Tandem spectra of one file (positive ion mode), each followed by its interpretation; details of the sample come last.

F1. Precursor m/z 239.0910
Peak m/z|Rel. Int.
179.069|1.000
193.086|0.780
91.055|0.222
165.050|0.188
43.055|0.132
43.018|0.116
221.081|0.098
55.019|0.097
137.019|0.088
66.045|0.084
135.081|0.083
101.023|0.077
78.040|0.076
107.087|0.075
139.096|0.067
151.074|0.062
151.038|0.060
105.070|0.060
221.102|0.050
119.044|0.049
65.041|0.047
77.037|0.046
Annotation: Ion formula probably C12H15O5+. This spectrum alone may not be enough to confirm it. (p = 0.55).
Candidates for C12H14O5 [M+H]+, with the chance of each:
  0.21 3-carboxy-4-methyl-5-propylene-2-furanpropanoic acid, CC=Cc1oc(CCC(=O)O)c(C(=O)O)c1C
  0.03 3,4-dimethyl-5-carboxyethyl-2-furanacrylic acid, Cc1c(C=CC(=O)O)oc(CCC(=O)O)c1C
  0.76 not listed
Assigned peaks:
  221.081: C12H13O4+ (loss of H2O)
  193.086: C11H13O3+ (loss of CH2O2)
  179.069: C10H11O3+ (loss of C2H4O2)
  151.074: C9H11O2+ (loss of C3H4O3)
  151.038: C8H7O3+ (loss of C4H8O2)
  105.070: C8H9+
  101.023: C4H5O3+
  43.018: C2H3O+

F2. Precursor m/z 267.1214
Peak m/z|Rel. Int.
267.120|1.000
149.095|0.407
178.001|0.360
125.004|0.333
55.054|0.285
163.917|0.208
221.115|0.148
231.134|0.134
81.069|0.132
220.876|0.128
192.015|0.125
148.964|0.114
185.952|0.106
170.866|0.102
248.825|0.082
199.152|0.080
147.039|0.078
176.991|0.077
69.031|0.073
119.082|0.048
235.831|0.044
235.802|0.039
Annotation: Mass differences fit CH2O2 to 221.115. Fragments with one fitting formula: 81.069 C6H9+, 55.054 C4H7+.

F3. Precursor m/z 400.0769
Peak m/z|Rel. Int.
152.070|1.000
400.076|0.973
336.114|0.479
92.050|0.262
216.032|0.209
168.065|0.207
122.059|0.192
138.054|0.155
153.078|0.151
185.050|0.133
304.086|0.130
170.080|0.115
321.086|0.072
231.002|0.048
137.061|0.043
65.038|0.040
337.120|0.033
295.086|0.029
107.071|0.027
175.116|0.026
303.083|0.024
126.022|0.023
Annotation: [M+H]+ of C16H15F2N3O5S, probably COc1ccnc(CS(=O)(=O)c2nc3ccc(OC(F)F)cc3[nH]2)c1OC. Class: Benzimidazoles. (p = 0.79).
Candidates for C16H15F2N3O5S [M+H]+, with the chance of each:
  0.79 COc1ccnc(CS(=O)(=O)c2nc3ccc(OC(F)F)cc3[nH]2)c1OC
  0.21 not listed
Assigned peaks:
  400.076: C16H16F2N3O5S+ precursor
  336.114: C16H16F2N3O3+ (loss of O2S)
  216.032: C8H10NO4S+
  185.050: C11H6FN2+
  153.078: C8H11NO2+•
  152.070: C8H10NO2+
  138.054: C7H8NO2+
  137.061: C5H10FO3+
  122.059: C7H8NO+
  65.038: C5H5+

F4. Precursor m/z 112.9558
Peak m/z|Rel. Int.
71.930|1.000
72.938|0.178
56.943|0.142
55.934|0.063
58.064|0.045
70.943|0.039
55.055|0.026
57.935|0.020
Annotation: Reads as inorganic or metal-containing ion. (p = 0.80).

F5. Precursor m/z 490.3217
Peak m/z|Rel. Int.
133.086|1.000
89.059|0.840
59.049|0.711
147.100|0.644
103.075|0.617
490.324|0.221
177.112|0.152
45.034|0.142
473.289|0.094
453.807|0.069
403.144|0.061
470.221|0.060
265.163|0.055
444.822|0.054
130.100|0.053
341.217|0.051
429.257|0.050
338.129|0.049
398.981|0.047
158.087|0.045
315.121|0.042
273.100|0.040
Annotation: [M+NH4]+ of C21H44O11, probably COCCOCCOCCOCCOCCOCCOCCOCCOCCOCCO. Class: Organooxygen compounds. (p = 0.71).
Candidates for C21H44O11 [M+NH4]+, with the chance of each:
  0.71 COCCOCCOCCOCCOCCOCCOCCOCCOCCOCCO
  0.29 not listed
Assigned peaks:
  490.324: C21H48NO11+ precursor
  341.217: C15H33O8+
  265.163: C12H25O6+
  177.112: C8H17O4+
  133.086: C6H13O3+
  103.075: C5H11O2+
  89.059: C4H9O2+
  59.049: C3H7O+
  45.034: C2H5O+

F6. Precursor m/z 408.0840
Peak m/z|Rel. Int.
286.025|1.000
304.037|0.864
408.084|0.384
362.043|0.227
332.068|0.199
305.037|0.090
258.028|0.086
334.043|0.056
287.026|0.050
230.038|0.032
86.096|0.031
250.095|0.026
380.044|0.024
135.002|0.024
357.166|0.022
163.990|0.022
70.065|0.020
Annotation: [M+H]+ of C19H18ClNO7; best candidate, uncertain: CCOC(=O)c1c(COCC(=O)O)nc(C)c(C(=O)O)c1-c1ccccc1Cl. Class: Benzene and substituted derivatives. (p = 0.69).
Candidates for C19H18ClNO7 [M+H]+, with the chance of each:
  0.69 CCOC(=O)c1c(COCC(=O)O)nc(C)c(C(=O)O)c1-c1ccccc1Cl
  0.03 CCOC(=O)c1c(C)nc(CO)c(C(=O)OCC(=O)O)c1-c1ccccc1Cl (in silico)
  0.28 not listed
Assigned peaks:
  408.084: C19H19ClNO7+ precursor
  362.043: C17H13ClNO6+ (loss of C2H6O)
  332.068: C17H15ClNO4+ (loss of C2H4O3)
  304.037: C15H11ClNO4+
  286.025: C15H9ClNO3+

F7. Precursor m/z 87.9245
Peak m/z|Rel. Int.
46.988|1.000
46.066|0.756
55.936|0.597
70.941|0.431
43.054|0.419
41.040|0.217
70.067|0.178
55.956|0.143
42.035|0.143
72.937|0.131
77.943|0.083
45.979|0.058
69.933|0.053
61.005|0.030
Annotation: Reads as inorganic or metal-containing ion. This scan alone may not settle the call. (p = 0.78).

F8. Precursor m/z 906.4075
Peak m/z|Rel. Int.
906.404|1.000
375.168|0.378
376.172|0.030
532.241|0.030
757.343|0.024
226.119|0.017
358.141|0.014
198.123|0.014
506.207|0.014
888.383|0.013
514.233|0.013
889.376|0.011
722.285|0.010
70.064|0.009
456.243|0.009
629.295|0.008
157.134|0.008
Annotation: Tentatively CSCCC(NC(=O)C(CCC(N)=O)NC(=O)C1CCCN1C(=O)C(CCSC)NC(=O)C(CC(=O)O)NC(=O)C(NC(=O)C(CC(C)C)NC(=O)C(C)N)C(C)O)C(=O)O or a related isomer (C37H63N9O13S2, [M+H]+). (p = 0.51).
Candidates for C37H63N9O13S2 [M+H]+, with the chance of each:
  0.40 CSCCC(NC(=O)C(CCC(N)=O)NC(=O)C1CCCN1C(=O)C(CCSC)NC(=O)C(CC(=O)O)NC(=O)C(NC(=O)C(CC(C)C)NC(=O)C(C)N)C(C)O)C(=O)O
  0.03 CSCCC(NC(=O)C(CCC(N)=O)NC(=O)C1CCCN1C(=O)C(CCSC)NC(=O)C(CC(=O)O)NC(=O)C(NC(=O)C(C)NC(=O)C(N)CC(C)C)C(C)O)C(=O)O (in silico)
  0.57 not listed

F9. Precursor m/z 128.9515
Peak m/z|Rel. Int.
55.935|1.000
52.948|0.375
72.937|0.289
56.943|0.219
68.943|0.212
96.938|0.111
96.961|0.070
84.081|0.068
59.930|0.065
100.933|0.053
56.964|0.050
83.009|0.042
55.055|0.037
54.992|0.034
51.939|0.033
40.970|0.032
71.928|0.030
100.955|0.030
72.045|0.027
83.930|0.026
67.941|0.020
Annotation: Reads as inorganic or metal-containing ion. (p = 0.80).

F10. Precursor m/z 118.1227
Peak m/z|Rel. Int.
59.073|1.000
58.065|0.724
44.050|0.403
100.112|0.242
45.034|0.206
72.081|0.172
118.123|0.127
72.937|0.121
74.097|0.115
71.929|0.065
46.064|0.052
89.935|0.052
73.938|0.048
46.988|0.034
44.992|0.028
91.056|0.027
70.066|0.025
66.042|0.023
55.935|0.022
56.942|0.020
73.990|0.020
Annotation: [M+H]+ of C6H15NO, probably N,N-Diethylethanolamine, CCN(CC)CCO. (p = 0.79).
Candidates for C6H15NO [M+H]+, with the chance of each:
  0.79 N,N-Diethylethanolamine, CCN(CC)CCO
  0.21 not listed
Assigned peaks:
  118.123: C6H16NO+ precursor
  100.112: C6H14N+ (loss of H2O)
  74.097: C4H12N+ (loss of C2H4O)
  72.081: C4H10N+ (loss of C2H6O)
  58.065: C3H8N+ (loss of C3H8O)
  46.064: C2H8N+ (loss of C4H8O)
  45.034: C2H5O+ (loss of C4H11N)
  44.050: C2H6N+ (loss of C4H10O)

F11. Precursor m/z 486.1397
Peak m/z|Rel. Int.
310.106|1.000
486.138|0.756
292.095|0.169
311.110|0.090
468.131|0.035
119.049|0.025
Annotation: Tentatively O=C(CCc1nc(-c2ccc(O)cc2)c(-c2ccccc2)o1)OC1OC(C(=O)O)C(O)C(O)C1O or a related isomer (C24H23NO10, [M+H]+). (p = 0.52).
Candidates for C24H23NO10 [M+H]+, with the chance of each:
  0.36 O=C(CCc1nc(-c2ccc(O)cc2)c(-c2ccccc2)o1)OC1OC(C(=O)O)C(O)C(O)C1O
  0.14 O=C(O)CCc1nc(-c2ccc(OC3OC(C(=O)O)C(O)C(O)C3O)cc2)c(-c2ccccc2)o1
  0.50 not listed
Assigned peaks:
  486.138: C24H24NO10+ precursor
  310.106: C18H16NO4+
  292.095: C18H14NO3+

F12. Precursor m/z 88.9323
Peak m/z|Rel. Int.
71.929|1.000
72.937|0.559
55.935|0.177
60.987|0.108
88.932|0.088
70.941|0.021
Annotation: Reads as inorganic or metal-containing ion. (p = 0.80).

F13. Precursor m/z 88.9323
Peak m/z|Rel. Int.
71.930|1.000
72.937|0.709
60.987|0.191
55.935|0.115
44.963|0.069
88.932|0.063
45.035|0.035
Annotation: Reads as inorganic or metal-containing ion. (p = 0.80).

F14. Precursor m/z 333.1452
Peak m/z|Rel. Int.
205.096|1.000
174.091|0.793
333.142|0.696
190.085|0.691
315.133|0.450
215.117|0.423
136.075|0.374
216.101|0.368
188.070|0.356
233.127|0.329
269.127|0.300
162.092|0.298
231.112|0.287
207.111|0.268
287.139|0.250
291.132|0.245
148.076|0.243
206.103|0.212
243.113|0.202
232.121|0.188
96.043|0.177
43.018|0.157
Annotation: Ion formula probably C17H21N2O5+. (p = 0.88).
Assigned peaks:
  333.142: C17H21N2O5+ precursor
  315.133: C17H19N2O4+ (loss of H2O)
  291.132: C15H19N2O4+ (loss of C2H2O)
  287.139: C16H19N2O3+ (loss of CH2O2)
  269.127: C16H17N2O2+ (loss of CH2O2 + H2O)
  243.113: C14H15N2O2+ (loss of C3H6O3)
  233.127: C13H17N2O2+
  232.121: C13H16N2O2+•
  231.112: C13H15N2O2+
  216.101: C13H14NO2+
  215.117: C13H15N2O+
  206.103: C11H14N2O2+•
  205.096: C11H13N2O2+
  190.085: C11H12NO2+
  188.070: C11H10NO2+
  174.091: C11H12NO+
  162.092: C10H12NO+
  148.076: C9H10NO+
  136.075: C8H10NO+
  96.043: C5H6NO+
  43.018: C2H3O+

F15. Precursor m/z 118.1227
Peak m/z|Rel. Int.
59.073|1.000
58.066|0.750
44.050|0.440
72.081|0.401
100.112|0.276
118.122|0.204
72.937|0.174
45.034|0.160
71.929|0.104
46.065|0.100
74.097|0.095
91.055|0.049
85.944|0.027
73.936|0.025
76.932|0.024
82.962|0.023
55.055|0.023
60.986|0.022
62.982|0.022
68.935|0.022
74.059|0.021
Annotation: [M+H]+ of C6H15NO, probably N,N-Diethylethanolamine, CCN(CC)CCO. Class: Organonitrogen compounds. (p = 0.79).
Candidates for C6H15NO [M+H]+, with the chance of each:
  0.79 N,N-Diethylethanolamine, CCN(CC)CCO
  0.21 not listed
Assigned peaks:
  118.122: C6H16NO+ precursor
  100.112: C6H14N+ (loss of H2O)
  74.097: C4H12N+ (loss of C2H4O)
  72.081: C4H10N+ (loss of C2H6O)
  58.066: C3H8N+ (loss of C3H8O)
  46.065: C2H8N+ (loss of C4H8O)
  45.034: C2H5O+ (loss of C4H11N)
  44.050: C2H6N+ (loss of C4H10O)

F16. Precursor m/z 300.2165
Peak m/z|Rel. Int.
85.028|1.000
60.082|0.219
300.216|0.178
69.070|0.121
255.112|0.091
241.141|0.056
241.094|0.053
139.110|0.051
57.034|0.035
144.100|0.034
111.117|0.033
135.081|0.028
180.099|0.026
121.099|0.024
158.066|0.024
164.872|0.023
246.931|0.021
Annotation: Fragments with one fitting formula: 85.028 C4H5O2+, 69.070 C5H9+. Possible markers: 85.028 (the acylcarnitine marker). Ranked ion formulas (unconfirmed): C16H30NO4+ (score 0.24, explains 35%).

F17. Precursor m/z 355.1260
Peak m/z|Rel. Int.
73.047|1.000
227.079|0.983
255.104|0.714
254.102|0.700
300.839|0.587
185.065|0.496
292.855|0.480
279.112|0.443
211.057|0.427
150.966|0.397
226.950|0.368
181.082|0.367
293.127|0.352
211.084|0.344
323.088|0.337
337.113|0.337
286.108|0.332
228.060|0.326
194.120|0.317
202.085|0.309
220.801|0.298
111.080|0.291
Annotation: Fragments with one fitting formula: 111.080 C7H11O+.

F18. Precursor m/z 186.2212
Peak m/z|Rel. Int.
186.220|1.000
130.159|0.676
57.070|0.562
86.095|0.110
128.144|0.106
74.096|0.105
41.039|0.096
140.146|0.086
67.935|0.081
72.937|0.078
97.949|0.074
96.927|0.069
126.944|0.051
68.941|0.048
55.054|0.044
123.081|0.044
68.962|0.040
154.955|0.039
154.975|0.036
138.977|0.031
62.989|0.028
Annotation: Ion formula probably C12H28N+. This spectrum alone may not be enough to confirm it. (p = 0.84).
Assigned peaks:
  186.220: C12H28N+ precursor
  130.159: C8H20N+ (loss of C4H8)
  74.096: C4H12N+
  57.070: C4H9+
  55.054: C4H7+
  41.039: C3H5+

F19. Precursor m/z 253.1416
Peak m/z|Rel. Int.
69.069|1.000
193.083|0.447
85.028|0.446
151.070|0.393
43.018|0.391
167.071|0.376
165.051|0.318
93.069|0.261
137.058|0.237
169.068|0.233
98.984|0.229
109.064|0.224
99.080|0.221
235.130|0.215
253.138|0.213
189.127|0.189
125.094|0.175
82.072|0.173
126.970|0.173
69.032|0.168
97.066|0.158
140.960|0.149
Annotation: Mass differences fit H2O to 235.130. Fragments with one fitting formula: 99.080 C6H11O+, 85.028 C4H5O2+, 69.069 C5H9+, 43.018 C2H3O+.

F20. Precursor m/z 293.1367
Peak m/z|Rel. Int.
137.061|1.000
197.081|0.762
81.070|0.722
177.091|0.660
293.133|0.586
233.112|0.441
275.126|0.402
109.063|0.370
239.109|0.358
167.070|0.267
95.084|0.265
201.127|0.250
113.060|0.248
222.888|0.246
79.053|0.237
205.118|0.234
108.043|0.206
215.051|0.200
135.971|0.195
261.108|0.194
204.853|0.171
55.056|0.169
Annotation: Mass differences fit H2O to 275.126. Fragments with one fitting formula: 113.060 C6H9O2+, 81.070 C6H9+.

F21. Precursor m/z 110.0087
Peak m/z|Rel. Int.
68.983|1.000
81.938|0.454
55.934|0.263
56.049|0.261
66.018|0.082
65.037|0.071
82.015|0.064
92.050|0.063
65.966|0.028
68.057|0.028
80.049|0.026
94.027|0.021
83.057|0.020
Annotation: Reads as inorganic or metal-containing ion. (p = 0.80).

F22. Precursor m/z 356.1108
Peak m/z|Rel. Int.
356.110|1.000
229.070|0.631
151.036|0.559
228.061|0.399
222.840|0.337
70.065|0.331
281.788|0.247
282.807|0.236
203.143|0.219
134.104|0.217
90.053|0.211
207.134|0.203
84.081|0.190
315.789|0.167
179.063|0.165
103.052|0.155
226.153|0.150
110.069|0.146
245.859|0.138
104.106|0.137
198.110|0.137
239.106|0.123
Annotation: Ion formula probably C17H19NNaO6+.

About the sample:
Source: Homo sapiens
Mass spectrometer: 6545 Q-TOF LC/MS
Study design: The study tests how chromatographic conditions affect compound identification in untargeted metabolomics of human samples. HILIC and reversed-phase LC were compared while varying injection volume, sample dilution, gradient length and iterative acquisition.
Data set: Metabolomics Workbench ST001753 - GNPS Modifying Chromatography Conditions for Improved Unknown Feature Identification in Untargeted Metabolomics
Tags: GNPS
MassIVE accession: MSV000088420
